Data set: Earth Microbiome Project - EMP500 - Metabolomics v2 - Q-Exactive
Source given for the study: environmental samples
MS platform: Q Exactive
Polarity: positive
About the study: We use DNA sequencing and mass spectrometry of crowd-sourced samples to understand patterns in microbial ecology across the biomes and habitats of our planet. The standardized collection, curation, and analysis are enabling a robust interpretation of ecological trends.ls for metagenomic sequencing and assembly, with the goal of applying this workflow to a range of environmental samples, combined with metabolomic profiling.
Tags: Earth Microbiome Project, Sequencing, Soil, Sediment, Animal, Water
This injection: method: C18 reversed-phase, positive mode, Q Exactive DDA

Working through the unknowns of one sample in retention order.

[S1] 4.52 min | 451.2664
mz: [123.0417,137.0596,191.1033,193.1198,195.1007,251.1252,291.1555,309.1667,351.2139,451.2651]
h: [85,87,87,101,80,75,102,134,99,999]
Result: Ion formula probably C23H40NaO7+. Estimated probability 0.61.
Peak assignments: 123.0417 C5H8NaO2+ | 137.0596 C8H9O2+ | 191.1033 C10H16NaO2+ | 193.1198 C10H18NaO2+ | 195.1007 C11H15O3+ | 251.1252 C12H20NaO4+ | 291.1555 C15H24NaO4+ | 309.1667 C15H26NaO5+ | 351.2139 C18H32NaO5+ | 451.2651 C23H40NaO7+ precursor

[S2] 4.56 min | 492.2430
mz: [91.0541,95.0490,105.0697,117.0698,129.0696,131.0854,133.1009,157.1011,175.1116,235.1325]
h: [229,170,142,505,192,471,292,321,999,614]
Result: Ion C22H38NO11+, likely [M+NH4]+ of C22H34O11; structure open. Estimated probability 0.88.
Peak assignments: 91.0541 C7H7+ | 95.0490 C6H7O+ | 105.0697 C8H9+ | 117.0698 C9H9+ | 129.0696 C10H9+ | 131.0854 C10H11+ | 133.1009 C10H13+ | 157.1011 C12H13+ | 175.1116 C12H15O+ | 235.1325 C14H19O3+

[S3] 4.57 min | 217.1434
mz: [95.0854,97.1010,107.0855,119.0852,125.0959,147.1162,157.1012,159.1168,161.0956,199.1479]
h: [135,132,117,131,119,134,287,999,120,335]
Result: Ion C11H21O4+, likely [M+H]+ of C11H20O4; structure open.
